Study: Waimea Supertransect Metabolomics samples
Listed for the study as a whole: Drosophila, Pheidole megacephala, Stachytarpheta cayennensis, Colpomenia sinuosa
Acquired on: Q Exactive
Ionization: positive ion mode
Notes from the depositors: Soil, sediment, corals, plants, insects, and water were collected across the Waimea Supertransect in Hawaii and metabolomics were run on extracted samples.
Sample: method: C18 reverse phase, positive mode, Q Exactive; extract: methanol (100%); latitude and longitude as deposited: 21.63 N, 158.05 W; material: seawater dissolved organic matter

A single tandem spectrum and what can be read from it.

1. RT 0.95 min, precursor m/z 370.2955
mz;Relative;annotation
81.071;20;C6H9+
85.065;100;C5H9O+
85.102;13;C6H13+
89.060;18;
91.055;10;C7H7+
93.070;20;C7H9+
95.086;13;C7H11+
105.070;20;C8H9+
107.086;19;C8H11+
109.102;21;C8H13+
119.086;16;C9H11+
121.065;45;C8H9O+
121.102;14;C9H13+
123.081;10;C8H11O+
125.097;10;C8H13O+
127.112;48;C8H15O+
133.086;12;
133.101;69;C10H13+
135.117;12;C10H15+
145.102;14;C11H13+
147.117;17;C11H15+
151.112;13;C10H15O+
155.107;29;C9H15O2+
159.117;16;C12H15+
161.133;17;C12H17+
165.091;37;C10H13O2+
173.133;10;C13H17+ (C8H23NO4 lost)
191.144;10;C13H19O+ (C8H21NO3 lost)
199.148;20;C15H19+ (C6H21NO4 lost)
209.155;24;C13H21O2+ (C8H19NO2 lost)
217.160;11;
227.128;47;C12H19O4+ (C9H21N lost)
227.163;34;
285.223;22;C20H29O+ (CH11NO3 lost)
303.232;38;C20H31O2+ (CH9NO2 lost)
321.242;10;C20H33O3+ (CH7NO lost)
Call: Best ion formula, uncertain: C21H40NO4+. Confidence 0.83.
